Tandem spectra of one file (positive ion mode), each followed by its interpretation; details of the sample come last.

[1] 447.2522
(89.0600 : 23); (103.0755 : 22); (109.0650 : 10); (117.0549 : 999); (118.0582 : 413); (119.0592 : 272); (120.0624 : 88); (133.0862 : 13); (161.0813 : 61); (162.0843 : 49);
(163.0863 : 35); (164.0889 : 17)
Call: Small ions: 161.0813 C7H13O4+, 117.0549 C5H9O3+. RT 315 s.

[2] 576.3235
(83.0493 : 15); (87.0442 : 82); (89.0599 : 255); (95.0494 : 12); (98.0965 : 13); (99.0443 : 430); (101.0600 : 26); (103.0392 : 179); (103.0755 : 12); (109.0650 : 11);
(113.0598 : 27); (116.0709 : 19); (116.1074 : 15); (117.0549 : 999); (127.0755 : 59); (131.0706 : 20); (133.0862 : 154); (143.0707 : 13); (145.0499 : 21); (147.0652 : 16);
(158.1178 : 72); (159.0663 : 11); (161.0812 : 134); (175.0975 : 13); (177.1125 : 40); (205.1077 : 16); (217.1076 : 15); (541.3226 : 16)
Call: [M+NH4]+ of C24H46O14; a weak lead is O=C(O)CCOCCOCCOCCOCCOCCOCCOCCOCCOCCOCCC(=O)O or something close to it. Class: Carboxylic acids and derivatives. RT 318 s.
Chance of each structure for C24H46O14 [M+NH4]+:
O=C(O)CCOCCOCCOCCOCCOCCOCCOCCOCCOCCOCCC(=O)O, p=43%
O=C(CCOCCOCCC(=O)OCCOCCOCCOCCO)OCCOCCOCCOCCO (in silico), p=3%
other, p=54%
Annotated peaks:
177.1125 C8H17O4+
161.0812 C7H13O4+
158.1178 C8H16NO2+
127.0755 C7H11O2+
117.0549 C5H9O3+
103.0392 C4H7O3+
99.0443 C5H7O2+
89.0599 C4H9O2+
87.0442 C4H7O2+

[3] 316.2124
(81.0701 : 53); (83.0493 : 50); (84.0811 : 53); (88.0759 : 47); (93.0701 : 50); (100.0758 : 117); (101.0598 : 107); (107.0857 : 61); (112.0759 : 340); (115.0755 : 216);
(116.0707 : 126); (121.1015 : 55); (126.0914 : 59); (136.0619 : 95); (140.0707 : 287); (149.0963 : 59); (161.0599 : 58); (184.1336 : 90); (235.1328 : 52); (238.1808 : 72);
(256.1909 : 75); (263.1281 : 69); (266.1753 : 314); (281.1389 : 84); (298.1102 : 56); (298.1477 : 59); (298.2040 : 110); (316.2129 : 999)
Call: C16H30NO5+; most likely C16H29NO5 as [M+H]+. No structure assigned. RT 324 s.
Annotated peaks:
316.2129 C16H30NO5+ (precursor)
266.1753 C15H24NO3+ (loss of CH6O2)
256.1909 C14H26NO3+ (loss of C2H4O2)
238.1808 C14H24NO2+ (loss of C2H6O3)
235.1328 C14H19O3+ (loss of C2H11NO2)
184.1336 C10H18NO2+
161.0599 C10H9O2+
149.0963 C10H13O+
140.0707 C7H10NO2+
126.0914 C7H12NO+
121.1015 C9H13+
116.0707 C5H10NO2+
115.0755 C6H11O2+
112.0759 C6H10NO+
107.0857 C8H11+
101.0598 C5H9O2+
100.0758 C5H10NO+
93.0701 C7H9+
88.0759 C4H10NO+
84.0811 C5H10N+
83.0493 C5H7O+
81.0701 C6H9+

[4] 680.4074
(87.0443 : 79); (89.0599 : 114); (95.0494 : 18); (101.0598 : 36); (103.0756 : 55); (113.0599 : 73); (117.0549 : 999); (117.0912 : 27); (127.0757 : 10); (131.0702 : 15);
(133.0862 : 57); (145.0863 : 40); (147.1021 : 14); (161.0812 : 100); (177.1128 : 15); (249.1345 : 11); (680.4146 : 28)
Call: Tentatively COC(=O)COCCOCCOCCOCCOCCOCCOCCOCCOCCOCCOCCOCCOCCO (C29H58O16, [M+NH4]+). Class: Carboxylic acids and derivatives. RT 366 s.
Chance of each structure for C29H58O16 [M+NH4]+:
COC(=O)COCCOCCOCCOCCOCCOCCOCCOCCOCCOCCOCCOCCOCCO, p=67%
O=C(O)CCOCCOCCOCCOCCOCCOCCOCCOCCOCCOCCOCCOCCOCCO, p=3%
other, p=30%
Annotated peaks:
680.4146 C29H62NO16+ (precursor)
161.0812 C7H13O4+
117.0549 C5H9O3+
113.0599 C6H9O2+
103.0756 C5H11O2+
89.0599 C4H9O2+
87.0443 C4H7O2+

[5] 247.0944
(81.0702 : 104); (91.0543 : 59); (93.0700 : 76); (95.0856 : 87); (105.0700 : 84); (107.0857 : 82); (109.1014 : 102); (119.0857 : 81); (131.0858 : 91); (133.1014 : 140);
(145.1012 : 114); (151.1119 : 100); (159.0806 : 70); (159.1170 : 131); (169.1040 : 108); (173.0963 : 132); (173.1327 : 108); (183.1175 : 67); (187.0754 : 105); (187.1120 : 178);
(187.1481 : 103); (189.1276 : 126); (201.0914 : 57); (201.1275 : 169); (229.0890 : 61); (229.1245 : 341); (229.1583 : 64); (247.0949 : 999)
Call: C12H16NaO4+; most likely C12H16O4 as [M+Na]+. No structure assigned. RT 449 s.
Annotated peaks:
247.0949 C12H16NaO4+ (precursor)
187.0754 C12H11O2+ (loss of H5NaO2)
173.0963 C12H13O+ (loss of H3NaO3)
159.0806 C11H11O+ (loss of CH5NaO3)
151.1119 C10H15O+ (loss of C2HNaO3)
145.1012 C11H13+
131.0858 C10H11+
119.0857 C9H11+
109.1014 C8H13+
107.0857 C8H11+
105.0700 C8H9+
95.0856 C7H11+
93.0700 C7H9+
91.0543 C7H7+
81.0702 C6H9+

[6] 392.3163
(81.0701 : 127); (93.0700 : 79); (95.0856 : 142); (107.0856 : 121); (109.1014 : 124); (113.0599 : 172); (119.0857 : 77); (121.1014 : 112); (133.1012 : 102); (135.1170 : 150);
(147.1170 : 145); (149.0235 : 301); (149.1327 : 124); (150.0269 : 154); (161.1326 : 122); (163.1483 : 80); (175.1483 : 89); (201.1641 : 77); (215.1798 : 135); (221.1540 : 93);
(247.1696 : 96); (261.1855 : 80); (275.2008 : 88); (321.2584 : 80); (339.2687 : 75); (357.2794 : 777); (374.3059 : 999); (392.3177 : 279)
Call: [M+H]+ of C24H41NO3; a weak lead is CC(CCC(=O)O)C1CCC2C3C(O)CC4CC(N)CCC4(C)C3CCC12C or something close to it. Class: Steroids and steroid derivatives. RT 499 s.
Chance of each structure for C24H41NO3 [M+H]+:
CC(CCC(=O)O)C1CCC2C3C(O)CC4CC(N)CCC4(C)C3CCC12C, p=12%
CC(CCC(=O)O)C1CCC2C3CCC4CC(N)CCC4(C)C3CC(O)C12C, p=8%
other, p=80%
Annotated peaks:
392.3177 C24H42NO3+ (precursor)
374.3059 C24H40NO2+ (loss of H2O)
357.2794 C24H37O2+ (loss of H2O + NH3)
339.2687 C24H35O+ (loss of 2 H2O + NH3)
321.2584 C24H33+ (loss of H9NO3)
275.2008 C18H27O2+
261.1855 C17H25O2+
247.1696 C16H23O2+
221.1540 C14H21O2+
215.1798 C16H23+
201.1641 C15H21+
175.1483 C13H19+
163.1483 C12H19+
161.1326 C12H17+
149.1327 C11H17+
149.0235 C8H5O3+
147.1170 C11H15+
135.1170 C10H15+
121.1014 C9H13+
119.0857 C9H11+
113.0599 C6H9O2+
109.1014 C8H13+
107.0856 C8H11+
95.0856 C7H11+
93.0700 C7H9+
81.0701 C6H9+

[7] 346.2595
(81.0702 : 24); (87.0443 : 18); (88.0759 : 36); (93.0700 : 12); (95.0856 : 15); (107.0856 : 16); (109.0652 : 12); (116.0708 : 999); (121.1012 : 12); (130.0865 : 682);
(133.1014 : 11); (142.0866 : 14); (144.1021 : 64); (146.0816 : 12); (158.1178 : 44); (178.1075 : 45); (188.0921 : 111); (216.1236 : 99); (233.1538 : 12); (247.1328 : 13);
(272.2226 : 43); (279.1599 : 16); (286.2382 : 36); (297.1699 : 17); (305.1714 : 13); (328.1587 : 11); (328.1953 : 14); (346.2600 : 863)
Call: Ion formula probably C18H36NO5+. RT 514 s.
Annotated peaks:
346.2600 C18H36NO5+ (precursor)
272.2226 C15H30NO3+ (loss of C3H6O2)
216.1236 C10H18NO4+
188.0921 C8H14NO4+
178.1075 C7H16NO4+
158.1178 C8H16NO2+
144.1021 C7H14NO2+
130.0865 C6H12NO2+
116.0708 C5H10NO2+

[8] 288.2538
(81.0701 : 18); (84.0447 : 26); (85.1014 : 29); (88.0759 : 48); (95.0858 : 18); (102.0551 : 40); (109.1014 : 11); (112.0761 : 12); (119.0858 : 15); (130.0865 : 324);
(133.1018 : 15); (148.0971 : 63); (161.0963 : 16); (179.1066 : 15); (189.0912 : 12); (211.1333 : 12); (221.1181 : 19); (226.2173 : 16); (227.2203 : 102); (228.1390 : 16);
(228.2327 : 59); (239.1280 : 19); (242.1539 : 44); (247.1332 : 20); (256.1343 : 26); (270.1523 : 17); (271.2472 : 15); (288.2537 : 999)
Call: C16H34NO3+; most likely C16H33NO3 as [M+H]+. No structure assigned. RT 532 s.
Annotated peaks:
288.2537 C16H34NO3+ (precursor)
228.2327 C14H30NO+ (loss of C2H4O2)
226.2173 C14H28NO+ (loss of C2H6O2)
148.0971 C6H14NO3+
130.0865 C6H12NO2+
119.0858 C9H11+
102.0551 C4H8NO2+
95.0858 C7H11+
88.0759 C4H10NO+
85.1014 C6H13+
84.0447 C4H6NO+
81.0701 C6H9+

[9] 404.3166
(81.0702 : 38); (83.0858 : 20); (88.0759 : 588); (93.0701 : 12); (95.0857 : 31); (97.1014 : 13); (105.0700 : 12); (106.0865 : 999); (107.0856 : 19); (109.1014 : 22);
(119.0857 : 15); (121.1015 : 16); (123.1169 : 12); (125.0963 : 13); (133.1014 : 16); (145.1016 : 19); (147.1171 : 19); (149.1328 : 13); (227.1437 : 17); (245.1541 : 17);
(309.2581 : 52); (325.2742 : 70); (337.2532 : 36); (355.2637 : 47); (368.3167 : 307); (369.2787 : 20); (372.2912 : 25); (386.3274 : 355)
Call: Ion formula probably C25H42NO3+. RT 547 s.
Annotated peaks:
355.2637 C24H35O2+ (loss of CH7NO)
325.2742 C20H37O3+ (loss of C5H5N)
309.2581 C23H33+ (loss of C2H9NO3)

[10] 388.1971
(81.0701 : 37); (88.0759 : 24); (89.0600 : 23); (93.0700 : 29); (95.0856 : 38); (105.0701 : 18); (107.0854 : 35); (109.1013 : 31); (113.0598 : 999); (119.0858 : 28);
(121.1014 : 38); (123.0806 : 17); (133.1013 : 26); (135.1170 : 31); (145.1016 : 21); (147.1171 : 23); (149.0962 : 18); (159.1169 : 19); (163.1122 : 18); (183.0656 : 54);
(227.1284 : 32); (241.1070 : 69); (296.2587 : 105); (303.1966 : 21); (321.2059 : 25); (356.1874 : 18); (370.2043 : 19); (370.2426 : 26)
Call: Ion formula probably C18H30NO8+. RT 576 s.
Annotated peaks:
241.1070 C12H17O5+
183.0656 C9H11O4+
113.0598 C6H9O2+

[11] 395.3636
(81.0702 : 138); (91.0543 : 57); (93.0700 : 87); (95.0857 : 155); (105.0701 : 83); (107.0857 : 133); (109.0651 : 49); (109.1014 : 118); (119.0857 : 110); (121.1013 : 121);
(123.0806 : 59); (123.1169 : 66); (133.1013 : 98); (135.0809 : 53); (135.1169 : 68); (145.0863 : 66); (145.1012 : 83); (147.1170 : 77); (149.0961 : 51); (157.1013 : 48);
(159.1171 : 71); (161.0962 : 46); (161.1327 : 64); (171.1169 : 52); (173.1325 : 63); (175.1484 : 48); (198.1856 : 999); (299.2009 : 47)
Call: Ion formula probably C24H47N2O2+. This ion alone may not settle the call. RT 583 s.
Annotated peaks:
198.1856 C12H24NO+
175.1484 C13H19+
173.1325 C13H17+
171.1169 C13H15+
161.1327 C12H17+
161.0962 C11H13O+
159.1171 C12H15+
157.1013 C12H13+
149.0961 C10H13O+
147.1170 C11H15+
145.1012 C11H13+
135.1169 C10H15+
135.0809 C9H11O+
123.1169 C9H15+
123.0806 C8H11O+
121.1013 C9H13+
119.0857 C9H11+
109.1014 C8H13+
109.0651 C7H9O+
107.0857 C8H11+
105.0701 C8H9+
95.0857 C7H11+
93.0700 C7H9+
91.0543 C7H7+
81.0702 C6H9+

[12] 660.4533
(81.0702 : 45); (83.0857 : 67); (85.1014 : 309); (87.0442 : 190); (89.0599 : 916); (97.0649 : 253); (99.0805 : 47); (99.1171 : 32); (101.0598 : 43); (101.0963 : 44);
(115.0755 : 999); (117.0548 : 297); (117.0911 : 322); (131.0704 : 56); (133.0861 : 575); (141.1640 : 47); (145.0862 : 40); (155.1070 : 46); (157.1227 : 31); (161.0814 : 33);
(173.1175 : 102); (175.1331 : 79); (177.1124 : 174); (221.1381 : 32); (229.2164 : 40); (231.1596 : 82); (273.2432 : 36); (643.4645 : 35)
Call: Ion formula probably C31H66NO13+. RT 606 s.
Annotated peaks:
231.1596 C12H23O4+
229.2164 C14H29O2+
177.1124 C8H17O4+
175.1331 C9H19O3+
173.1175 C9H17O3+
155.1070 C9H15O2+
145.0862 C7H13O3+
141.1640 C10H21+
131.0704 C6H11O3+
117.0911 C6H13O2+
117.0548 C5H9O3+
115.0755 C6H11O2+
101.0963 C6H13O+
101.0598 C5H9O2+
99.0805 C6H11O+
97.0649 C6H9O+
89.0599 C4H9O2+
87.0442 C4H7O2+
85.1014 C6H13+
83.0857 C6H11+
81.0702 C6H9+

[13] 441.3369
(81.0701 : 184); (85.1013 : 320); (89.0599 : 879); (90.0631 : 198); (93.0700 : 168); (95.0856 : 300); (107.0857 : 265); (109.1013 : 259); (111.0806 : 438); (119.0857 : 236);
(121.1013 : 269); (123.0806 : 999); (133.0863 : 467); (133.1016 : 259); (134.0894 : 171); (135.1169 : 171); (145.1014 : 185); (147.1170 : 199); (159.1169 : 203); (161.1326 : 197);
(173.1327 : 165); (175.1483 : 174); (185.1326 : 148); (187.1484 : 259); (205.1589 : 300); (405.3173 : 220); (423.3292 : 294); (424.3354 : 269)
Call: C29H45O3+; most likely C29H44O3 as [M+H]+. No structure assigned. RT 608 s.
Annotated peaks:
424.3354 C29H44O2+•
205.1589 C14H21O+
187.1484 C14H19+
185.1326 C14H17+
175.1483 C13H19+
173.1327 C13H17+
161.1326 C12H17+
159.1169 C12H15+
147.1170 C11H15+
145.1014 C11H13+
135.1169 C10H15+
123.0806 C8H11O+
121.1013 C9H13+
119.0857 C9H11+
111.0806 C7H11O+
109.1013 C8H13+
107.0857 C8H11+
95.0856 C7H11+
93.0700 C7H9+
85.1013 C6H13+
81.0701 C6H9+

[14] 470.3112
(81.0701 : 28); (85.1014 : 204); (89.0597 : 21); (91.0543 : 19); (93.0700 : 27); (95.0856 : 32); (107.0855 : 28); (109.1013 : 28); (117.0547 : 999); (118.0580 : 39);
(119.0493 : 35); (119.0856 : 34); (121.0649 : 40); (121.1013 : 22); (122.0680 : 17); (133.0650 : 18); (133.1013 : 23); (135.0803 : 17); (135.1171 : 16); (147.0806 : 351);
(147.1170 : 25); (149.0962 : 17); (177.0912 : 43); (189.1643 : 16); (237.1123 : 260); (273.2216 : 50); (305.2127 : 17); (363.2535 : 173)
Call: C25H44NO7+; most likely C25H40O7 as [M+NH4]+. No structure assigned. RT 659 s.
Annotated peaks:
363.2535 C22H35O4+
273.2216 C19H29O+
237.1123 C13H17O4+
177.0912 C11H13O2+
147.0806 C10H11O+
121.0649 C8H9O+
117.0547 C5H9O3+
85.1014 C6H13+

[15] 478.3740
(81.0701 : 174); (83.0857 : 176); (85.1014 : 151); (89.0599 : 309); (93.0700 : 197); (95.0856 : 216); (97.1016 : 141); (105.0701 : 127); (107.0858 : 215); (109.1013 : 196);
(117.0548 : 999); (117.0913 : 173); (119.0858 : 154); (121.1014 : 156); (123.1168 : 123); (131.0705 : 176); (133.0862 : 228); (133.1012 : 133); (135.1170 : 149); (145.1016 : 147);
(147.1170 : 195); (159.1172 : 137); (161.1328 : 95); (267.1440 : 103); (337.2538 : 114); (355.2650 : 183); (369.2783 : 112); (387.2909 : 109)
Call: Ion formula probably C25H52NO7+. This ion alone may not settle the call. RT 670 s.
Annotated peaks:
267.1440 C11H23O7+
161.1328 C12H17+
159.1172 C12H15+
147.1170 C11H15+
145.1016 C11H13+
135.1170 C10H15+
131.0705 C6H11O3+
123.1168 C9H15+
121.1014 C9H13+
119.0858 C9H11+
117.0913 C6H13O2+
117.0548 C5H9O3+
109.1013 C8H13+
107.0858 C8H11+
105.0701 C8H9+
97.1016 C7H13+
95.0856 C7H11+
93.0700 C7H9+
85.1014 C6H13+
83.0857 C6H11+
81.0701 C6H9+

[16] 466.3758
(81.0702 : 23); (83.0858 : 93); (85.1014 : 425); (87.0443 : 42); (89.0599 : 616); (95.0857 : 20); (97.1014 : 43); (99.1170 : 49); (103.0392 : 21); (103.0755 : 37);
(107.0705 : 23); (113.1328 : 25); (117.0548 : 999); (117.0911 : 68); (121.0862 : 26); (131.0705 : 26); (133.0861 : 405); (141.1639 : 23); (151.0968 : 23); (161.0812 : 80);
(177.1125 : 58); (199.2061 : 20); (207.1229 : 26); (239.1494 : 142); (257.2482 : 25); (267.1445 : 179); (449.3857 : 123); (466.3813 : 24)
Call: [M+NH4]+ of C24H48O7; a weak lead is CCCCCCCCCCCCCOCCOCCOCCOCCOCC(=O)OC or something close to it. Class: Carboxylic acids and derivatives. RT 681 s.
Chance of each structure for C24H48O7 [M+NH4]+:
CCCCCCCCCCCCCOCCOCCOCCOCCOCC(=O)OC, p=60%
other, p=40%
Annotated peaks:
267.1445 C11H23O7+
239.1494 C10H23O6+
161.0812 C7H13O4+
117.0911 C6H13O2+
117.0548 C5H9O3+
99.1170 C7H15+
97.1014 C7H13+
87.0443 C4H7O2+
85.1014 C6H13+
83.0858 C6H11+

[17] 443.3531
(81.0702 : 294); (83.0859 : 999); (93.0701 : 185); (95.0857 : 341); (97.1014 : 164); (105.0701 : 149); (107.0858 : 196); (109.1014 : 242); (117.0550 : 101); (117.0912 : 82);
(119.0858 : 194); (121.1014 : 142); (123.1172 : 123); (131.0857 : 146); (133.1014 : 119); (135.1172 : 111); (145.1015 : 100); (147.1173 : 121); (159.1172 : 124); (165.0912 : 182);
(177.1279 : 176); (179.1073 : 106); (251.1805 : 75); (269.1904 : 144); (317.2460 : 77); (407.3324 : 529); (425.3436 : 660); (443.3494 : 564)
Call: Losses from the precursor: H2O to 425.3436, 2 H2O to 407.3324. Small ions: 165.0912 C10H13O2+, 159.1172 C12H15+, 147.1173 C11H15+, 145.1015 C11H13+, 135.1172 C10H15+, 131.0857 C10H11+, 123.1172 C9H15+, 121.1014 C9H13+, 119.0858 C9H11+, 117.0912 C6H13O2+, 117.0550 C5H9O3+, 109.1014 C8H13+, 107.0858 C8H11+, 105.0701 C8H9+, 97.1014 C7H13+, 95.0857 C7H11+, 93.0701 C7H9+, 83.0859 C6H11+, 81.0702 C6H9+. RT 690 s.

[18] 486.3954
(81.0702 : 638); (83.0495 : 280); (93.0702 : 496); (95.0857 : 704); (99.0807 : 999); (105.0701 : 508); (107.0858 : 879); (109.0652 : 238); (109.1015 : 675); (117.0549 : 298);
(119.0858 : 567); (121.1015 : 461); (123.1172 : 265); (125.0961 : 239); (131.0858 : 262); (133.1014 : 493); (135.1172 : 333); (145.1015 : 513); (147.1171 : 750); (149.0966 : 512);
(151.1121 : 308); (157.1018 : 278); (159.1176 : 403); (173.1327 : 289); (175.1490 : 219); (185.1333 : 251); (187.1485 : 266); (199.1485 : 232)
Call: C31H52NO3+; most likely C31H48O3 as [M+NH4]+. No structure assigned. Class: Prenol lipids. RT 720 s.
Annotated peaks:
199.1485 C15H19+
187.1485 C14H19+
185.1333 C14H17+
175.1490 C13H19+
173.1327 C13H17+
159.1176 C12H15+
157.1018 C12H13+
151.1121 C10H15O+
149.0966 C10H13O+
147.1171 C11H15+
145.1015 C11H13+
135.1172 C10H15+
131.0858 C10H11+
125.0961 C8H13O+
123.1172 C9H15+
121.1015 C9H13+
119.0858 C9H11+
117.0549 C5H9O3+
109.1015 C8H13+
109.0652 C7H9O+
107.0858 C8H11+
105.0701 C8H9+
99.0807 C6H11O+
95.0857 C7H11+
93.0702 C7H9+
83.0495 C5H7O+
81.0702 C6H9+

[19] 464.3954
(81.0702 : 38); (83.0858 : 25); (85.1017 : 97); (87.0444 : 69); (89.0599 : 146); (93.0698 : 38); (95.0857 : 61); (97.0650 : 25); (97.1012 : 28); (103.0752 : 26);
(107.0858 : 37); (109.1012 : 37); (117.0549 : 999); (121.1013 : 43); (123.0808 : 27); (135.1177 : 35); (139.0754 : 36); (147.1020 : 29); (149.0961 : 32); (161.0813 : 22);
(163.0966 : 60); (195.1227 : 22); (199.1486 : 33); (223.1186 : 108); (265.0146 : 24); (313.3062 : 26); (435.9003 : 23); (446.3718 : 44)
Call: [M+NH4]+ of C25H50O6; a weak lead is methyl 2-[2-[2-(2-hexadecoxyethoxy)ethoxy]ethoxy]acetate, CCCCCCCCCCCCCCCCOCCOCCOCCOCC(=O)OC or something close to it. RT 726 s.
Chance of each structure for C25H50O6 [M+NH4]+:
methyl 2-[2-[2-(2-hexadecoxyethoxy)ethoxy]ethoxy]acetate, CCCCCCCCCCCCCCCCOCCOCCOCCOCC(=O)OC, p=54%
other, p=46%
Annotated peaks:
223.1186 C9H19O6+
163.0966 C7H15O4+
121.1013 C9H13+
117.0549 C5H9O3+
95.0857 C7H11+
87.0444 C4H7O2+
85.1017 C6H13+

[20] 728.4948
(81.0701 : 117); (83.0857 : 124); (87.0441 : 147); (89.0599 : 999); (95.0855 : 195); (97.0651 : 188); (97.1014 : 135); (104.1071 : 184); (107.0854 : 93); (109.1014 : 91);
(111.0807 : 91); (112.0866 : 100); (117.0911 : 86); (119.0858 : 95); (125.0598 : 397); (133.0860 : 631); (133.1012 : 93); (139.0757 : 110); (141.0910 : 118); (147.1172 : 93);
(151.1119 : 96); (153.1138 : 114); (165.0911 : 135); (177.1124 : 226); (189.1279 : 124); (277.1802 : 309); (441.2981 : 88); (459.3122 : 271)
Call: C39H70NO11+; most likely C39H66O11 as [M+NH4]+. No structure assigned. A better scan would help confirm this. RT 754 s.
Annotated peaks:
277.1802 C17H25O3+
189.1279 C13H17O+
165.0911 C10H13O2+
151.1119 C10H15O+
147.1172 C11H15+
141.0910 C8H13O2+
139.0757 C8H11O2+
125.0598 C7H9O2+
119.0858 C9H11+
117.0911 C6H13O2+
111.0807 C7H11O+
109.1014 C8H13+
107.0854 C8H11+
97.1014 C7H13+
97.0651 C6H9O+
95.0855 C7H11+
87.0441 C4H7O2+
83.0857 C6H11+
81.0701 C6H9+

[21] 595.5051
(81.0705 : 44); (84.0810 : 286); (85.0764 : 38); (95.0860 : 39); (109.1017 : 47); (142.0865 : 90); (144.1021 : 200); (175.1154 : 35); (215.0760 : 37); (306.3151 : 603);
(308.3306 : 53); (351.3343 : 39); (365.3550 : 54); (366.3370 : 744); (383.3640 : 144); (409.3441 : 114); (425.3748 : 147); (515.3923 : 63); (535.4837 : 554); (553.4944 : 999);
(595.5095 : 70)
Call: Ion formula probably C35H67N2O5+. RT 777 s.
Annotated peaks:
595.5095 C35H67N2O5+ (precursor)
553.4944 C33H65N2O4+ (loss of C2H2O)
535.4837 C33H63N2O3+ (loss of C2H4O2)
425.3748 C25H49N2O3+
409.3441 C24H45N2O3+
383.3640 C23H47N2O2+
366.3370 C23H44NO2+
306.3151 C21H40N+
144.1021 C7H14NO2+
142.0865 C7H12NO2+
109.1017 C8H13+
84.0810 C5H10N+
81.0705 C6H9+

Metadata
Source given for the study: environmental samples
Instrument: Q Exactive
Study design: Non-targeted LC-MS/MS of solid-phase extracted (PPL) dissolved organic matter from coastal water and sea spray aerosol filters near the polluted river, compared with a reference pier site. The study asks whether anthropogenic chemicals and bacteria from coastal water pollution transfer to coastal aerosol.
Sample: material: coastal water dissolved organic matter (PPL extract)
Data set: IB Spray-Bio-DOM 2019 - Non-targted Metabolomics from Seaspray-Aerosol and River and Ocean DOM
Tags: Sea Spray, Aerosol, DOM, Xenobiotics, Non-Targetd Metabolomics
